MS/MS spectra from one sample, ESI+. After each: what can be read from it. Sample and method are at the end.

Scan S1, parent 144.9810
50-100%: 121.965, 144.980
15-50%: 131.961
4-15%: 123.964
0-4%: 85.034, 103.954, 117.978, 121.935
Reads as inorganic or metal-containing ion. (p = 0.80). tR 863 s.

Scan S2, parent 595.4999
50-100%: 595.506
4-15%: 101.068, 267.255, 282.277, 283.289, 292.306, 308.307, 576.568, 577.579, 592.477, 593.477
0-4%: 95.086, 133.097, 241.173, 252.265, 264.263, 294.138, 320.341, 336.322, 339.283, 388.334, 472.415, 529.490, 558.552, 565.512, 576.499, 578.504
By mass alone: 133.097 C5H13N2O2+, 95.086 C7H11+. tR 864 s.

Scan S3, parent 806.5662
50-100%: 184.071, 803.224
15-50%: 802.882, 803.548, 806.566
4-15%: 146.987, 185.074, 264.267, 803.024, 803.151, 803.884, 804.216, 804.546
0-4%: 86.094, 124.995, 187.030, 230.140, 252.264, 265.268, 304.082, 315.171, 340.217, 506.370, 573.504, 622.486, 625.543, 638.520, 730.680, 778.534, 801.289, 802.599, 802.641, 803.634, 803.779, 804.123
Ion formula C46H81NO8P+; adduct and structure open. tR 864 s.

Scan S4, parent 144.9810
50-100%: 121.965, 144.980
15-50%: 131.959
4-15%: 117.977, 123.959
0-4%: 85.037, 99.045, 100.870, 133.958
Reads as inorganic or metal-containing ion. (p = 0.80). tR 864 s.

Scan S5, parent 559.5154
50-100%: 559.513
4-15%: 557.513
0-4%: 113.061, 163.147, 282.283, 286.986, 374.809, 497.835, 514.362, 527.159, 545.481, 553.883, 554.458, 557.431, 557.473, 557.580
Best ion formula, uncertain: C34H68N2NaO2+. Another ion of the same compound would help confirm this. tR 865 s.

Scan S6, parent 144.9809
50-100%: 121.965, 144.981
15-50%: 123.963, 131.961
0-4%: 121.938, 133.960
Reads as inorganic or metal-containing ion. (p = 0.80). tR 865 s.

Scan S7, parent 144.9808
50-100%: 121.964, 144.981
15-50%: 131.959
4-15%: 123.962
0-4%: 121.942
Reads as inorganic or metal-containing ion. (p = 0.80). tR 865 s.

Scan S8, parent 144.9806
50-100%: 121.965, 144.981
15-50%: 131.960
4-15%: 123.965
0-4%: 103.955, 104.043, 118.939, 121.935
Reads as inorganic or metal-containing ion. (p = 0.80). tR 866 s.

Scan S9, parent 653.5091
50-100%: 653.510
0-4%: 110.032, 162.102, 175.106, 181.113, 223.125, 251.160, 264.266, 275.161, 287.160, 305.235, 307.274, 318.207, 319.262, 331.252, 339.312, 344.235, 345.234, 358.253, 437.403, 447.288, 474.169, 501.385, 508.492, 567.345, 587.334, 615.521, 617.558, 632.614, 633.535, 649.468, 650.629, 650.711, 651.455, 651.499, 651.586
Best ion formula, uncertain: C40H70NaO5+. Another ion of the same compound would help confirm this. tR 867 s.

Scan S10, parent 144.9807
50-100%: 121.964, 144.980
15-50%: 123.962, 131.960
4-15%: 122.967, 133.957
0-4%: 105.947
Reads as inorganic or metal-containing ion. (p = 0.80). tR 868 s.

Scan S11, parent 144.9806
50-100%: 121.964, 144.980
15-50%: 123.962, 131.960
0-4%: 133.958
Reads as inorganic or metal-containing ion. (p = 0.80). tR 873 s.

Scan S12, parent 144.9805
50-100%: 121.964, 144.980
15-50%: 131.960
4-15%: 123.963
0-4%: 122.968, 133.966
Reads as inorganic or metal-containing ion. (p = 0.80). tR 874 s.

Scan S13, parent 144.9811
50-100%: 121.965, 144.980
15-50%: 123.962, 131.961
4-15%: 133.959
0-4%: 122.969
Reads as inorganic or metal-containing ion. (p = 0.80). tR 876 s.

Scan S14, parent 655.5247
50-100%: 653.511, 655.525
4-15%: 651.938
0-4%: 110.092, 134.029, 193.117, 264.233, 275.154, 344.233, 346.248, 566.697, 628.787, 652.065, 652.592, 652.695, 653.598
Best ion formula, uncertain: C40H72NaO5+. A better scan would help confirm this. tR 876 s.

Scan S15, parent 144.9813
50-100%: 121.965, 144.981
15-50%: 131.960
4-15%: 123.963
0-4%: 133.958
Reads as inorganic or metal-containing ion. (p = 0.80). tR 877 s.

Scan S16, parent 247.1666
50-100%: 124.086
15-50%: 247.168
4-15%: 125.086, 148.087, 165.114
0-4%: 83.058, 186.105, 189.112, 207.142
Ion formula C12H19N6+; adduct and structure open. A better scan would help confirm this. tR 877 s.

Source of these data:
Source: Mus musculus
Mass spectrometer: maXis
Preparation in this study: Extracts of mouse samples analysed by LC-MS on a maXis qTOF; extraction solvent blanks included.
Sample: model: MUP-uPA; genotype: Iga knockout
Study: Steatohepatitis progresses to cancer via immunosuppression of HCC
